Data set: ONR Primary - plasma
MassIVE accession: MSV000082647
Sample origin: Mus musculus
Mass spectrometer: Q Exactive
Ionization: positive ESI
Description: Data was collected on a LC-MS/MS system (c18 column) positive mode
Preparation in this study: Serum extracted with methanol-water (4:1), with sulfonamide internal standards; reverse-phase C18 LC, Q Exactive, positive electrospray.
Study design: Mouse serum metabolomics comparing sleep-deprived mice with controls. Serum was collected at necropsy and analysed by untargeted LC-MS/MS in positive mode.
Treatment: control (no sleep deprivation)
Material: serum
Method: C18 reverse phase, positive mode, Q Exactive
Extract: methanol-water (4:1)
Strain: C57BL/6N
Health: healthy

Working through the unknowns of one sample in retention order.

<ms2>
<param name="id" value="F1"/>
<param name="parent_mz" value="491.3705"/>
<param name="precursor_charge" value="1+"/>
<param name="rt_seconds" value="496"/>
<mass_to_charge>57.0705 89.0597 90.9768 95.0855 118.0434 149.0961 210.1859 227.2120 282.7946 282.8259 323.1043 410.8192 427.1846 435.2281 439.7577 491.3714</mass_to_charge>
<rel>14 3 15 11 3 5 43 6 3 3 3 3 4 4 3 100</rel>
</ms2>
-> Small ions: 149.0961 C10H13O+, 95.0855 C7H11+, 89.0597 C4H9O2+, 57.0705 C4H9+.

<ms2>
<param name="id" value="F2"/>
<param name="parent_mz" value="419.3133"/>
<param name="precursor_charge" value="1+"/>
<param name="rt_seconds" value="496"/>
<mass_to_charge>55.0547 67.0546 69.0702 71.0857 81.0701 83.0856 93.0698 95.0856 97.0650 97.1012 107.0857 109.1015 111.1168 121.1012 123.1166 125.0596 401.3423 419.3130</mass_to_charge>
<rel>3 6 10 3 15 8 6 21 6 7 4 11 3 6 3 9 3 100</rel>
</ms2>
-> Ion C24H44NaO4+, likely [M+Na]+ of C24H44O4; structure open. This scan alone may not settle the call. Estimated probability 0.83.
Fragment ions: 55.0547 C4H7+; 67.0546 C5H7+; 69.0702 C5H9+; 71.0857 C5H11+; 81.0701 C6H9+; 83.0856 C6H11+; 93.0698 C7H9+; 95.0856 C7H11+; 97.0650 C6H9O+; 97.1012 C7H13+; 107.0857 C8H11+; 109.1015 C8H13+; 111.1168 C8H15+; 121.1012 C9H13+; 123.1166 C9H15+; 125.0596 C7H9O2+; 419.3130 C24H44NaO4+ (precursor)

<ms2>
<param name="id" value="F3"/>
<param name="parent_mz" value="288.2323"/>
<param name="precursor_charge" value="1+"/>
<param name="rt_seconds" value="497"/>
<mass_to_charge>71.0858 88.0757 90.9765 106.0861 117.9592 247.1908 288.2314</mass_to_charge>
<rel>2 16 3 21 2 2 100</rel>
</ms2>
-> Small ions: 88.0757 C4H10NO+, 71.0858 C5H11+.
